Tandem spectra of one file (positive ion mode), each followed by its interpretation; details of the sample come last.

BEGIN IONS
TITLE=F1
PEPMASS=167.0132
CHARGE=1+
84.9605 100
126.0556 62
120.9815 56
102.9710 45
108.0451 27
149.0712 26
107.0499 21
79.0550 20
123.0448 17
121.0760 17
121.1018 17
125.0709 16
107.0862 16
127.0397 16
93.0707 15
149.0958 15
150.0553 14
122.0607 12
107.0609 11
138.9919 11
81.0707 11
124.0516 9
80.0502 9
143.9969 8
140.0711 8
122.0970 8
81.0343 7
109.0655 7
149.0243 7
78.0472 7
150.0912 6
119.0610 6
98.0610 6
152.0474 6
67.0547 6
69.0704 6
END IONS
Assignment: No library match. Formula: undetermined. It comes off at 695 s.

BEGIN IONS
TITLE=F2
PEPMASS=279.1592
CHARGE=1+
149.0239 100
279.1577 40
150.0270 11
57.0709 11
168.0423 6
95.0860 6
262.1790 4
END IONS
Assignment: Likely formula C16H22O4 ([M+H]+, ion C16H23O4+). Class: Benzene and substituted derivatives. It comes off at 695 s.
Fragment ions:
  57.0709 = C4H9+
  95.0860 = C7H11+
  149.0239 = C8H5O3+
  279.1577 = C16H23O4+ (precursor)
Structure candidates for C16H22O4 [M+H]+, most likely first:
  Dibutyl phthalate, CCCCOC(=O)c1ccccc1C(=O)OCCCC: 0.30
  Diisobutyl phthalate, CC(C)COC(=O)c1ccccc1C(=O)OCC(C)C: 0.09
  none of these: 0.61

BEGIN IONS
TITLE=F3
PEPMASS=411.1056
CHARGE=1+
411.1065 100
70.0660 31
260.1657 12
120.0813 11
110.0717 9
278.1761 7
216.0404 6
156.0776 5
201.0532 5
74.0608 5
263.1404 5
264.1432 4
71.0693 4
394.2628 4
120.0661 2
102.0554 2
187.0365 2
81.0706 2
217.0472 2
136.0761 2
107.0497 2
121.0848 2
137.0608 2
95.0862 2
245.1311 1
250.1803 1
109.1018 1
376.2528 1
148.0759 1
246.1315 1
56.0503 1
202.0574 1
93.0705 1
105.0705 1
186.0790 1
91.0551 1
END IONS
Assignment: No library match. Formula: undetermined. Fragments with one fitting formula: 156.0776 C6H10N3O2+, 137.0608 C8H9O2+, 136.0761 C8H10NO+, 120.0813 C8H10N+, 120.0661 C4H10NO3+, 110.0717 C5H8N3+, 107.0497 C7H7O+, 102.0554 C4H8NO2+, 81.0706 C6H9+, 74.0608 C3H8NO+, 70.0660 C4H8N+. It comes off at 697 s.

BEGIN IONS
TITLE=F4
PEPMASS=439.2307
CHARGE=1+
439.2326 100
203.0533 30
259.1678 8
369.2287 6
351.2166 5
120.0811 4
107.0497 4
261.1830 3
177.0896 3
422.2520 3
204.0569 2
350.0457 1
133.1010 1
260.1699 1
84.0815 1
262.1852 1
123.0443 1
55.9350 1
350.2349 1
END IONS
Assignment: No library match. Formula: undetermined. Neutral losses: C6H12O6 to 259.1678. Fragments with one fitting formula: 120.0811 C8H10N+, 107.0497 C7H7O+. It comes off at 697 s.

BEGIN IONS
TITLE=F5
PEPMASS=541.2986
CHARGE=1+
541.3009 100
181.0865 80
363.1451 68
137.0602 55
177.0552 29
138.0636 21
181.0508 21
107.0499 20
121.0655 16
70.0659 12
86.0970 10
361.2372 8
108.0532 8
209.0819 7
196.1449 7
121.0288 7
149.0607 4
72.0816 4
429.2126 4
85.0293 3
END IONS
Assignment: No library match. Formula: undetermined. Neutral losses: C6H12O6 to 361.2372. Fragments with one fitting formula: 121.0655 C8H9O+, 107.0499 C7H7O+, 86.0970 C5H12N+, 70.0659 C4H8N+. It comes off at 698 s.

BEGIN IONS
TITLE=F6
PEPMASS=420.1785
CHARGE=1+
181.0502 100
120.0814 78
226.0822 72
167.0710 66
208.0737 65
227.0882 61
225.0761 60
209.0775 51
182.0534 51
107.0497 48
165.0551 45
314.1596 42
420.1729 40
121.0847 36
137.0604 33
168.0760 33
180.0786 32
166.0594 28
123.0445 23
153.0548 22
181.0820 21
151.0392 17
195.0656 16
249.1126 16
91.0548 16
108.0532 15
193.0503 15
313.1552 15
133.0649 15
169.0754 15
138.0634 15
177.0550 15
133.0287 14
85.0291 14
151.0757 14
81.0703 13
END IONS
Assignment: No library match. Formula: undetermined. Fragments with one fitting formula: 137.0604 C8H9O2+, 123.0445 C7H7O2+, 120.0814 C8H10N+, 107.0497 C7H7O+, 91.0548 C7H7+, 85.0291 C4H5O2+, 81.0703 C6H9+. It comes off at 698 s.

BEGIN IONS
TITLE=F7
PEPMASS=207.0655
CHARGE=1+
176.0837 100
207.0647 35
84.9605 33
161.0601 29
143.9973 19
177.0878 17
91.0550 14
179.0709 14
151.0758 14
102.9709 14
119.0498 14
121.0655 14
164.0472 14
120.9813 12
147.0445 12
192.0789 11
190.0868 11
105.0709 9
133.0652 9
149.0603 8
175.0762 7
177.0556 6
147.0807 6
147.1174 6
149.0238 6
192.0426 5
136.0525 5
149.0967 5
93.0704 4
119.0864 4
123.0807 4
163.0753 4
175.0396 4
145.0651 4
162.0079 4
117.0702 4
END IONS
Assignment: Best ion formula, uncertain: C11H11O4+. Much of the strong signal is not assigned to this ion. It comes off at 698 s.

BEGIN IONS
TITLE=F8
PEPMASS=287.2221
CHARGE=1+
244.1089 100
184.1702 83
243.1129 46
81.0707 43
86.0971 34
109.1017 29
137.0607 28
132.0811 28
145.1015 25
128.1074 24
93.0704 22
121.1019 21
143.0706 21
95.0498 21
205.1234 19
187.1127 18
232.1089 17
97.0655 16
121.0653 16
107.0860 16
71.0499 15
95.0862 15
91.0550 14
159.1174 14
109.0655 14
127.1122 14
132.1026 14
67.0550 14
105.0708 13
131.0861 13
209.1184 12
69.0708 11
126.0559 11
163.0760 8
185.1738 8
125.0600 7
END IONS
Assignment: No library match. Formula: undetermined. Fragments with one fitting formula: 143.0706 C7H11O3+, 132.0811 C9H10N+, 127.1122 C8H15O+, 109.1017 C8H13+, 97.0655 C6H9O+, 95.0862 C7H11+, 86.0971 C5H12N+, 81.0707 C6H9+, 71.0499 C4H7O+, 67.0550 C5H7+. It comes off at 699 s.

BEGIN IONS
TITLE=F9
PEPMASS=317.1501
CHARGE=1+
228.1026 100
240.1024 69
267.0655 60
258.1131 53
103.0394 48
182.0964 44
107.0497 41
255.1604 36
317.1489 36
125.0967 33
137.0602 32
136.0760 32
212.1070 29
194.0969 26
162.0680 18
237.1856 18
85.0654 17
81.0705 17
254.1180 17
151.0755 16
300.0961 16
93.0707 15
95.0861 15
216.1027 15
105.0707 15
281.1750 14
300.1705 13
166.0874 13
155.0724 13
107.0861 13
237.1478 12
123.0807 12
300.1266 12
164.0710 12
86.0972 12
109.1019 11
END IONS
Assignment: Likely formula C17H20N2O4 ([M+H]+, ion C17H21N2O4+). It comes off at 699 s.
Fragment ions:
  81.0705 = C6H9+
  85.0654 = C5H9O+
  86.0972 = C5H12N+
  93.0707 = C7H9+
  95.0861 = C7H11+
  103.0394 = C4H7O3+
  105.0707 = C8H9+
  107.0497 = C7H7O+
  107.0861 = C8H11+
  109.1019 = C8H13+
  123.0807 = C8H11O+
  125.0967 = C8H13O+
  136.0760 = C8H10NO+
  137.0602 = C8H9O2+
  151.0755 = C9H11O2+
  162.0680 = C10H10O2+•
  164.0710 = C9H10NO2+
  166.0874 = C9H12NO2+
  194.0969 = C14H12N+
  216.1027 = C13H14NO2+
  228.1026 = C14H14NO2+ (C3H7NO2 lost)
  240.1024 = C15H14NO2+ (C2H7NO2 lost)
  254.1180 = C16H16NO2+ (CH5NO2 lost)
  258.1131 = C15H16NO3+ (C2H5NO lost)
  317.1489 = C17H21N2O4+ (precursor)
Structure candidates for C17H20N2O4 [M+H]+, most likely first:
  Cc1ncc(CO)c(CNC(Cc2ccccc2)C(=O)O)c1O: 0.13
  none of these: 0.87

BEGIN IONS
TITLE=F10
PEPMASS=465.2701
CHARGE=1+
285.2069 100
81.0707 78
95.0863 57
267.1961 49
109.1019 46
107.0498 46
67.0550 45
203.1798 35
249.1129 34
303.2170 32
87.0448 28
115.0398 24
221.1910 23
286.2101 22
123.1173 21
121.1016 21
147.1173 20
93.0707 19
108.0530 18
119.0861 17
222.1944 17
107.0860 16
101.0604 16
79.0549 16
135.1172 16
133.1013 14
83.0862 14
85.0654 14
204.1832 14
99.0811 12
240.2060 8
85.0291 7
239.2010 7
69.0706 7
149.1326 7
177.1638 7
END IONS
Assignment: Likely formula C22H40O10 ([M+H]+, ion C22H41O10+). It comes off at 700 s.
Fragment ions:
  67.0550 = C5H7+
  69.0706 = C5H9+
  79.0549 = C6H7+
  81.0707 = C6H9+
  83.0862 = C6H11+
  85.0291 = C4H5O2+
  85.0654 = C5H9O+
  87.0448 = C4H7O2+
  93.0707 = C7H9+
  95.0863 = C7H11+
  99.0811 = C6H11O+
  101.0604 = C5H9O2+
  107.0498 = C7H7O+
  107.0860 = C8H11+
  109.1019 = C8H13+
  115.0398 = C5H7O3+
  119.0861 = C9H11+
  121.1016 = C9H13+
  123.1173 = C9H15+
  133.1013 = C10H13+
  135.1172 = C10H15+
  147.1173 = C11H15+
  149.1326 = C11H17+
  177.1638 = C13H21+
  203.1798 = C15H23+
  221.1910 = C15H25O+
  239.2010 = C15H27O2+
  249.1129 = C14H17O4+
  267.1961 = C16H27O3+
  285.2069 = C16H29O4+

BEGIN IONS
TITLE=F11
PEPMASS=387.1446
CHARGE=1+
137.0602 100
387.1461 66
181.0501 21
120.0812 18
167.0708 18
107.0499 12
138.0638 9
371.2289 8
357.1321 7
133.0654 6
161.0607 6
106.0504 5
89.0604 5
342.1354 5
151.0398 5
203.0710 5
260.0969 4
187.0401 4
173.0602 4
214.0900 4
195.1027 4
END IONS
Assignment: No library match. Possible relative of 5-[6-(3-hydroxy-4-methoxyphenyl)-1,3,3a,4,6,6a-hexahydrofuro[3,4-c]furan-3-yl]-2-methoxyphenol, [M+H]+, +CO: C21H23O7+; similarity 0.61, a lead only. Formula: undetermined. Fragments with one fitting formula: 120.0812 C8H10N+, 107.0499 C7H7O+, 106.0504 C3H8NO3+, 89.0604 C4H9O2+. It comes off at 700 s.

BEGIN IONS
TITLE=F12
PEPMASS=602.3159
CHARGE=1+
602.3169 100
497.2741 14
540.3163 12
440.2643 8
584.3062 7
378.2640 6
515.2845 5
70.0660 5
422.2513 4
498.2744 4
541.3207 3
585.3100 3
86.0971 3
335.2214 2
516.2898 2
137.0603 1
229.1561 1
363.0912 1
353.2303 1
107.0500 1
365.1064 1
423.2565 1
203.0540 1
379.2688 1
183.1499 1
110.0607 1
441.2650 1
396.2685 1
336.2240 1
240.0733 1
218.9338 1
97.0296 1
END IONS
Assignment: Best ion formula, uncertain: C27H49NNaO12+. Another ion of the same compound would help confirm this. It comes off at 701 s.
Fragment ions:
  70.0660 = C4H8N+
  86.0971 = C5H12N+
  107.0500 = C7H7O+
  110.0607 = C6H8NO+
  137.0603 = C8H9O2+
  203.0540 = C6H12NaO6+
  335.2214 = C18H32NaO4+
  363.0912 = C12H20NaO11+
  365.1064 = C12H22NaO11+
  378.2640 = C20H37NNaO4+
  440.2643 = C21H39NNaO7+
  497.2741 = C24H42NaO9+
  515.2845 = C24H44NaO10+ (C3H5NO2 lost)
  540.3163 = C26H47NNaO9+ (CH2O3 lost)
  584.3062 = C27H47NNaO11+ (H2O lost)
  602.3169 = C27H49NNaO12+ (precursor)

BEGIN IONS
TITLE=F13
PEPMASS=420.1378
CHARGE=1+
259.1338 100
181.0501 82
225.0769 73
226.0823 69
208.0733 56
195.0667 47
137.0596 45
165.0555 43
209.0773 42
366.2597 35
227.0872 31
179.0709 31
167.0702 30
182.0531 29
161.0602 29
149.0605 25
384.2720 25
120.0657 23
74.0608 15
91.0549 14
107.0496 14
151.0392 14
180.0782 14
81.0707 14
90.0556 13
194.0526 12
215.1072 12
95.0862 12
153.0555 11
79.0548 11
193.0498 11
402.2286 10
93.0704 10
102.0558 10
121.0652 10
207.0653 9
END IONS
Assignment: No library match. Formula: undetermined. Fragments with one fitting formula: 153.0555 C8H9O3+, 121.0652 C8H9O+, 107.0496 C7H7O+, 102.0558 C4H8NO2+, 95.0862 C7H11+, 93.0704 C7H9+, 91.0549 C7H7+, 90.0556 C3H8NO2+, 81.0707 C6H9+, 79.0548 C6H7+, 74.0608 C3H8NO+. It comes off at 702 s.

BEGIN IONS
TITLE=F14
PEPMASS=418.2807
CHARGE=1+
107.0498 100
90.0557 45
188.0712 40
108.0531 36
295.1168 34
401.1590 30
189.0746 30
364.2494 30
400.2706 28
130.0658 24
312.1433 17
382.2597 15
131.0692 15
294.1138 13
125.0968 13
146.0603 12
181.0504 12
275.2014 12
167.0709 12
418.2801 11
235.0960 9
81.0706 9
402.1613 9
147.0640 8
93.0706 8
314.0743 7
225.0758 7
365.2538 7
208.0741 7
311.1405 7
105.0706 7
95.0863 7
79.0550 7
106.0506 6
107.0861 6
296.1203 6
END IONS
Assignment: Best ion formula, uncertain: C21H40NO7+. It comes off at 703 s.
Fragment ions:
  79.0550 = C6H7+
  81.0706 = C6H9+
  90.0557 = C3H8NO2+
  93.0706 = C7H9+
  95.0863 = C7H11+
  105.0706 = C8H9+
  106.0506 = C3H8NO3+
  107.0498 = C7H7O+
  107.0861 = C8H11+
  125.0968 = C8H13O+
  130.0658 = C9H8N+
  146.0603 = C9H8NO+
  167.0709 = C9H11O3+
  181.0504 = C9H9O4+
  188.0712 = C11H10NO2+
  275.2014 = C18H27O2+
  364.2494 = C21H34NO4+ (3 H2O lost)
  382.2597 = C21H36NO5+ (2 H2O lost)
  400.2706 = C21H38NO6+ (H2O lost)
  418.2801 = C21H40NO7+ (precursor)

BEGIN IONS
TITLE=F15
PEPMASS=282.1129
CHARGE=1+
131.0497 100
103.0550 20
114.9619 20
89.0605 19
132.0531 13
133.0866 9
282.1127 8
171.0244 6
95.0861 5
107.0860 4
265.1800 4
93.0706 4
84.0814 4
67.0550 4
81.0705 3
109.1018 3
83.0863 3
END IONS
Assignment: Best ion formula, uncertain: C17H16NO3+. It comes off at 704 s.
Fragment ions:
  93.0706 = C7H9+
  95.0861 = C7H11+
  103.0550 = C8H7+
  107.0860 = C8H11+
  131.0497 = C9H7O+
  282.1127 = C17H16NO3+ (precursor)

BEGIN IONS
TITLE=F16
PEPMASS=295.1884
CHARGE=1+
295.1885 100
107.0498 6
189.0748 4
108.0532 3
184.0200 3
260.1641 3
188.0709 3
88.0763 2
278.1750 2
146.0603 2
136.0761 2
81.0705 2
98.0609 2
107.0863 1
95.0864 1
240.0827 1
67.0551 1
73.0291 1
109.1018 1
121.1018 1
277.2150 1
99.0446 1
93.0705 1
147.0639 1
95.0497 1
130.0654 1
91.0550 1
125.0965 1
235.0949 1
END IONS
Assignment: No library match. Formula: undetermined. Fragments with one fitting formula: 130.0654 C9H8N+, 125.0965 C8H13O+, 109.1018 C8H13+, 99.0446 C5H7O2+, 95.0864 C7H11+, 95.0497 C6H7O+, 93.0705 C7H9+, 91.0550 C7H7+, 88.0763 C4H10NO+, 81.0705 C6H9+, 73.0291 C3H5O2+, 67.0551 C5H7+. It comes off at 706 s.

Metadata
Sample origin: Cyrtopodium glutiniferum
Mass spectrometer: Q Exactive Plus
Preparation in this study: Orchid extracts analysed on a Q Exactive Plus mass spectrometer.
Data set: Cyrtopodium glutiniferum Atlantic Forest
Accession: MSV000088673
